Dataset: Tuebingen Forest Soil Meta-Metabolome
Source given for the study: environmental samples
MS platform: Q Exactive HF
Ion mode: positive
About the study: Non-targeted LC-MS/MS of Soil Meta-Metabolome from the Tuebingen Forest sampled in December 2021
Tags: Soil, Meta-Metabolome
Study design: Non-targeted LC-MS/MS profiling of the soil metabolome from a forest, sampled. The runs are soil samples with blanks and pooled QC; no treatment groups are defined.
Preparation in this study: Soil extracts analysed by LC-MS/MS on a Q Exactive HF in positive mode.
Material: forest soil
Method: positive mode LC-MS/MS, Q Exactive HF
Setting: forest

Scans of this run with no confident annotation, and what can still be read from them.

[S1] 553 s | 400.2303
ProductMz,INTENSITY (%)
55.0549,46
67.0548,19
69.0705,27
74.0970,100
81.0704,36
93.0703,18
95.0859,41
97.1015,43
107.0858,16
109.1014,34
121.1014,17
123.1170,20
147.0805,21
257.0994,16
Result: Low-mass fragments fit 123.1170 C9H15+, 109.1014 C8H13+, 107.0858 C8H11+, 97.1015 C7H13+, 95.0859 C7H11+, 93.0703 C7H9+, 81.0704 C6H9+. No formula scored well. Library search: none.

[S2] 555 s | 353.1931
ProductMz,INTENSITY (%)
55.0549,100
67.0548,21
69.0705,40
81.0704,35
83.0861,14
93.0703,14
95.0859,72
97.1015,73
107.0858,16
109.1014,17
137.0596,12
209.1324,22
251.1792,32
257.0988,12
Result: Low-mass fragments fit 109.1014 C8H13+, 107.0858 C8H11+, 97.1015 C7H13+, 95.0859 C7H11+, 93.0703 C7H9+, 83.0861 C6H11+, 81.0704 C6H9+. No formula scored well. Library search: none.

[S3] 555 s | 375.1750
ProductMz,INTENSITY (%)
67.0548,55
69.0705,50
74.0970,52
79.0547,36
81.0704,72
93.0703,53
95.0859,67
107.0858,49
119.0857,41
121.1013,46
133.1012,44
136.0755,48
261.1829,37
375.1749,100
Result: Low-mass fragments fit 136.0755 C8H10NO+, 119.0857 C9H11+, 107.0858 C8H11+, 95.0859 C7H11+, 93.0703 C7H9+, 81.0704 C6H9+, 79.0547 C6H7+, 74.0970 C4H12N+. Possible markers: 136.0755 (tyrosine immonium). No formula scored well. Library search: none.

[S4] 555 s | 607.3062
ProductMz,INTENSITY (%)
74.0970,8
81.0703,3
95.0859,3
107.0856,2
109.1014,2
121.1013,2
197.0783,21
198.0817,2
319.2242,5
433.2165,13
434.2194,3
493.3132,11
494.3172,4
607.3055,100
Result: Low-mass fragments fit 109.1014 C8H13+, 107.0856 C8H11+, 95.0859 C7H11+, 81.0703 C6H9+, 74.0970 C4H12N+. No formula scored well. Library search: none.

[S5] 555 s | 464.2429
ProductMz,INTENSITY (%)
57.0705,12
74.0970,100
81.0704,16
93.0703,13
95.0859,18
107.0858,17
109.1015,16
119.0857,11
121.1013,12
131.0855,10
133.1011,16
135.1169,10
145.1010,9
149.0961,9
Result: Low-mass fragments fit 119.0857 C9H11+, 109.1015 C8H13+, 107.0858 C8H11+, 95.0859 C7H11+, 93.0703 C7H9+, 81.0704 C6H9+. No formula scored well. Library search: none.

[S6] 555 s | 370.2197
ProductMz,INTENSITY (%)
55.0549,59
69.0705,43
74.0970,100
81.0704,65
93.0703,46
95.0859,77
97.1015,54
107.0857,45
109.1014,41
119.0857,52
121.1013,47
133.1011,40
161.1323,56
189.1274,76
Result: Low-mass fragments fit 161.1323 C12H17+, 119.0857 C9H11+, 109.1014 C8H13+, 107.0857 C8H11+, 97.1015 C7H13+, 95.0859 C7H11+, 93.0703 C7H9+, 81.0704 C6H9+, 74.0970 C4H12N+. Candidate ion formulas, none certain: C23H32NOS+ 0.25. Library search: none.

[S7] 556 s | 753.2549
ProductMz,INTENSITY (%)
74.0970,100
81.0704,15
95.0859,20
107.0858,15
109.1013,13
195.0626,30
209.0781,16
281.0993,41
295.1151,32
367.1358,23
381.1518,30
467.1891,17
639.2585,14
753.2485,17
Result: Low-mass fragments fit 109.1013 C8H13+, 107.0858 C8H11+, 95.0859 C7H11+. No formula scored well. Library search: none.

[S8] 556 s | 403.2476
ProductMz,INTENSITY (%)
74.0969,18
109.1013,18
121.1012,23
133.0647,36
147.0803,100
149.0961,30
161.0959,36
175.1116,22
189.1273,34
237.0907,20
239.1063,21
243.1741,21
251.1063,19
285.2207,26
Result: Ion C24H35O5+, likely [M+H]+ of C24H34O5; structure open. Likely class: Prenol lipids.
Peak formulas, by exact mass: 109.1013: C8H13+ | 133.0647: C9H9O+ | 161.0959: C11H13O+ | 175.1116: C12H15O+ | 189.1273: C13H17O+ | 243.1741: C17H23O+ | 285.2207: C20H29O+

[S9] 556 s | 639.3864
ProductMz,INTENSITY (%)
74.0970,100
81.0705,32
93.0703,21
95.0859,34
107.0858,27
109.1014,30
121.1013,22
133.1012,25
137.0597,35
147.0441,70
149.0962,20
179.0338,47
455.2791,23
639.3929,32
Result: Best ion formula, uncertain: C36H56NaO8+.
Peak formulas, by exact mass: 81.0705: C6H9+ | 93.0703: C7H9+ | 95.0859: C7H11+ | 107.0858: C8H11+ | 109.1014: C8H13+ | 137.0597: C8H9O2+ | 147.0441: C9H7O2+ | 179.0338: C9H7O4+ | 455.2791: C28H39O5+ | 639.3929: C36H56NaO8+ precursor

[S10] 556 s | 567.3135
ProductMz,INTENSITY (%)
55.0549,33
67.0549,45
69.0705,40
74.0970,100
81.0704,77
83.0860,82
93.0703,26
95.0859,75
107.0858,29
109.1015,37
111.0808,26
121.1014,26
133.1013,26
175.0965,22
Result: Low-mass fragments fit 111.0808 C7H11O+, 109.1015 C8H13+, 107.0858 C8H11+, 95.0859 C7H11+, 93.0703 C7H9+, 83.0860 C6H11+, 81.0704 C6H9+. No formula scored well. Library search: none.

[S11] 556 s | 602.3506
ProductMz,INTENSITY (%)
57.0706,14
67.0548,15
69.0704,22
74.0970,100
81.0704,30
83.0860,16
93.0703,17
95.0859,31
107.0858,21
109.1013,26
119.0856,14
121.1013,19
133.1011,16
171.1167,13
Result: Low-mass fragments fit 119.0856 C9H11+, 109.1013 C8H13+, 107.0858 C8H11+, 95.0859 C7H11+, 93.0703 C7H9+, 83.0860 C6H11+, 81.0704 C6H9+. No formula scored well. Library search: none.

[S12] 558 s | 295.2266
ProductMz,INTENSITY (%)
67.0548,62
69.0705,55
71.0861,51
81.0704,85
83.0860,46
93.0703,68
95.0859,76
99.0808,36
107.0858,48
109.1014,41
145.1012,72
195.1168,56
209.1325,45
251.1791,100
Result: The ion is C18H31O3+.
Peak formulas, by exact mass: 67.0548: C5H7+ | 69.0705: C5H9+ | 71.0861: C5H11+ | 81.0704: C6H9+ | 83.0860: C6H11+ | 93.0703: C7H9+ | 95.0859: C7H11+ | 99.0808: C6H11O+ | 107.0858: C8H11+ | 109.1014: C8H13+

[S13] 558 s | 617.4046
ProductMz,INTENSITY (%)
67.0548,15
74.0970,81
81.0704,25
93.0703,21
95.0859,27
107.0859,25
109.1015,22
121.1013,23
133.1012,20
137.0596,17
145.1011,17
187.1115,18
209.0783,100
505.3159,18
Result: Best ion formula, uncertain: C36H57O8+.
Peak formulas, by exact mass: 67.0548: C5H7+ | 81.0704: C6H9+ | 93.0703: C7H9+ | 95.0859: C7H11+ | 107.0859: C8H11+ | 109.1015: C8H13+ | 137.0596: C8H9O2+ | 187.1115: C13H15O+ | 505.3159: C29H45O7+

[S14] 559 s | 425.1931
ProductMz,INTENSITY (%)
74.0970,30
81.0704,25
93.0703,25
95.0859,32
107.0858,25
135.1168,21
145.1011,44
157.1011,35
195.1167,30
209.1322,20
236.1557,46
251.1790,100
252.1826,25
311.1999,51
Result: Low-mass fragments fit 107.0858 C8H11+, 95.0859 C7H11+, 93.0703 C7H9+, 81.0704 C6H9+, 74.0970 C4H12N+. No formula scored well. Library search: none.

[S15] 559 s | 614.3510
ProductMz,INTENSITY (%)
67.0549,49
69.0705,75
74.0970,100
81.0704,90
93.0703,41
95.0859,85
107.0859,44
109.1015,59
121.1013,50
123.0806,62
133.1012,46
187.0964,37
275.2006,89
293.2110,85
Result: Low-mass fragments fit 123.0806 C8H11O+, 109.1015 C8H13+, 107.0859 C8H11+, 95.0859 C7H11+, 93.0703 C7H9+, 81.0704 C6H9+. No formula scored well. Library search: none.

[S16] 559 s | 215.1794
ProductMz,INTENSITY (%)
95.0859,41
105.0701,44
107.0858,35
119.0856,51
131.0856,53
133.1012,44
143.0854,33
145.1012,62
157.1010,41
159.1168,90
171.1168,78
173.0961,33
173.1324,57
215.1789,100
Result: Best ion formula, uncertain: C16H23+.
Peak formulas, by exact mass: 95.0859: C7H11+ | 105.0701: C8H9+ | 107.0858: C8H11+ | 119.0856: C9H11+ | 143.0854: C11H11+ | 215.1789: C16H23+ precursor

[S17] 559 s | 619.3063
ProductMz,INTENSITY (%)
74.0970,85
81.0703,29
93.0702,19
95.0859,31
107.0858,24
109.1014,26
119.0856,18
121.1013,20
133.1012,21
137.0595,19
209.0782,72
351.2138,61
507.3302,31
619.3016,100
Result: Low-mass fragments fit 119.0856 C9H11+, 109.1014 C8H13+, 107.0858 C8H11+, 95.0859 C7H11+, 93.0702 C7H9+, 81.0703 C6H9+, 74.0970 C4H12N+. No formula scored well. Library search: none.

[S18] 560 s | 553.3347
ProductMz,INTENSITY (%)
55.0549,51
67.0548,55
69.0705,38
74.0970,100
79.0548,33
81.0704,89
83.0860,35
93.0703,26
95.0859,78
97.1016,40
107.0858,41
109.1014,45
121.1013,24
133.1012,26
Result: Low-mass fragments fit 109.1014 C8H13+, 107.0858 C8H11+, 97.1016 C7H13+, 95.0859 C7H11+, 93.0703 C7H9+, 83.0860 C6H11+, 81.0704 C6H9+. No formula scored well. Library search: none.

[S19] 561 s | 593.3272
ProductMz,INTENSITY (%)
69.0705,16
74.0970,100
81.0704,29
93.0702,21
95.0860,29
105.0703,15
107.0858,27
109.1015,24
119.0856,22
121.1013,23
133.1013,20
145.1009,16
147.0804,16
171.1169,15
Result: Low-mass fragments fit 119.0856 C9H11+, 109.1015 C8H13+, 107.0858 C8H11+, 105.0703 C8H9+, 95.0860 C7H11+, 93.0702 C7H9+. No formula scored well. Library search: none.

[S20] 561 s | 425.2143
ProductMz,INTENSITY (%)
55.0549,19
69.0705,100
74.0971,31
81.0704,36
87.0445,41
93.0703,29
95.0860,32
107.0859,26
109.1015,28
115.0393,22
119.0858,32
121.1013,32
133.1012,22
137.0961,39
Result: Low-mass fragments fit 137.0961 C9H13O+, 119.0858 C9H11+, 115.0393 C5H7O3+, 109.1015 C8H13+, 107.0859 C8H11+, 95.0860 C7H11+, 93.0703 C7H9+, 87.0445 C4H7O2+. No formula scored well. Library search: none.

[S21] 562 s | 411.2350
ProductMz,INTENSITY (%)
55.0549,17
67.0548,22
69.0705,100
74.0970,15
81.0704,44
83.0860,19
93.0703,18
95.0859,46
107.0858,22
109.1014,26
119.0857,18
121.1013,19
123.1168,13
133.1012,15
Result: Low-mass fragments fit 123.1168 C9H15+, 119.0857 C9H11+, 109.1014 C8H13+, 107.0858 C8H11+, 95.0859 C7H11+, 93.0703 C7H9+, 83.0860 C6H11+, 81.0704 C6H9+. No formula scored well. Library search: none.

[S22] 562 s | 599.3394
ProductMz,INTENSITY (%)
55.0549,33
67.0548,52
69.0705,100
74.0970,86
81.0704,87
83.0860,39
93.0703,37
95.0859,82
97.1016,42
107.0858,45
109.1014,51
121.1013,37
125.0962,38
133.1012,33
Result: Low-mass fragments fit 125.0962 C8H13O+, 109.1014 C8H13+, 107.0858 C8H11+, 97.1016 C7H13+, 95.0859 C7H11+, 93.0703 C7H9+, 83.0860 C6H11+, 81.0704 C6H9+. No formula scored well. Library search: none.

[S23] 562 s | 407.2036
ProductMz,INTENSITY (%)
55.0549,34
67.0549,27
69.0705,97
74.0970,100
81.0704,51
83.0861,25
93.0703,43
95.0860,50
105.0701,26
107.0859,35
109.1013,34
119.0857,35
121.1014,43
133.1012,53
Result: Low-mass fragments fit 119.0857 C9H11+, 109.1013 C8H13+, 107.0859 C8H11+, 105.0701 C8H9+, 95.0860 C7H11+, 93.0703 C7H9+, 83.0861 C6H11+, 81.0704 C6H9+. No formula scored well. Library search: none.

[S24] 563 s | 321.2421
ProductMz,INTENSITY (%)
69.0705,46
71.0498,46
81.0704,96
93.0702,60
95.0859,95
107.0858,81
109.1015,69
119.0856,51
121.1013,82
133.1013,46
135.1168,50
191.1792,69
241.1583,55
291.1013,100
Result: Ion C20H33O3+, likely [M+H]+ of C20H32O3; structure open.
Peak formulas, by exact mass: 69.0705: C5H9+ | 71.0498: C4H7O+ | 81.0704: C6H9+ | 93.0702: C7H9+ | 95.0859: C7H11+ | 107.0858: C8H11+ | 109.1015: C8H13+ | 119.0856: C9H11+ | 191.1792: C14H23+ | 241.1583: C17H21O+

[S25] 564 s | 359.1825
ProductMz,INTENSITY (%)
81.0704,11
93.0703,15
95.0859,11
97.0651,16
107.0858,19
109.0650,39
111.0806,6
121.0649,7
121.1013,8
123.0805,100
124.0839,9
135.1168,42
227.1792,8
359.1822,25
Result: Best ion formula, uncertain: C19H28NaO5+. This ion alone may not settle the call.
Peak formulas, by exact mass: 81.0704: C6H9+ | 93.0703: C7H9+ | 95.0859: C7H11+ | 97.0651: C6H9O+ | 107.0858: C8H11+ | 109.0650: C7H9O+ | 111.0806: C7H11O+ | 121.0649: C8H9O+ | 123.0805: C8H11O+ | 227.1792: C17H23+ | 359.1822: C19H28NaO5+ precursor

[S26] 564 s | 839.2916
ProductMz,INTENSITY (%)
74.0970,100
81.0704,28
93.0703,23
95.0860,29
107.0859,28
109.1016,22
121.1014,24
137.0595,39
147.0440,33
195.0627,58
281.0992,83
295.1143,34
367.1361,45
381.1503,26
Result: Low-mass fragments fit 109.1016 C8H13+, 107.0859 C8H11+, 95.0860 C7H11+, 93.0703 C7H9+, 81.0704 C6H9+. No formula scored well. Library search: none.

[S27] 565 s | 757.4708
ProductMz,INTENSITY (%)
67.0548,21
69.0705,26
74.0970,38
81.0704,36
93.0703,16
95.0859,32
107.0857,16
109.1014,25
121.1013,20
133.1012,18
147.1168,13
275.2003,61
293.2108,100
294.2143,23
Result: Low-mass fragments fit 109.1014 C8H13+, 107.0857 C8H11+, 95.0859 C7H11+, 93.0703 C7H9+, 81.0704 C6H9+. No formula scored well. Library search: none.

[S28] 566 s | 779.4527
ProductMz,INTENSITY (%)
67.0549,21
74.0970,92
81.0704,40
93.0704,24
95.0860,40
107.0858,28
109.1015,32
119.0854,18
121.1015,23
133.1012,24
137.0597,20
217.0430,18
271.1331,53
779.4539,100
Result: Low-mass fragments fit 119.0854 C9H11+, 109.1015 C8H13+, 107.0858 C8H11+, 95.0860 C7H11+, 93.0704 C7H9+, 81.0704 C6H9+. No formula scored well. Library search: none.

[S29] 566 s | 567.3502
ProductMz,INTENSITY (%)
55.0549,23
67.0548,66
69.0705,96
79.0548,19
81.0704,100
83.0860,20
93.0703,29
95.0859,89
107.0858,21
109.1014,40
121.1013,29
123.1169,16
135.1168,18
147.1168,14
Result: Low-mass fragments fit 123.1169 C9H15+, 109.1014 C8H13+, 107.0858 C8H11+, 95.0859 C7H11+, 93.0703 C7H9+, 83.0860 C6H11+, 81.0704 C6H9+, 79.0548 C6H7+. No formula scored well. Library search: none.
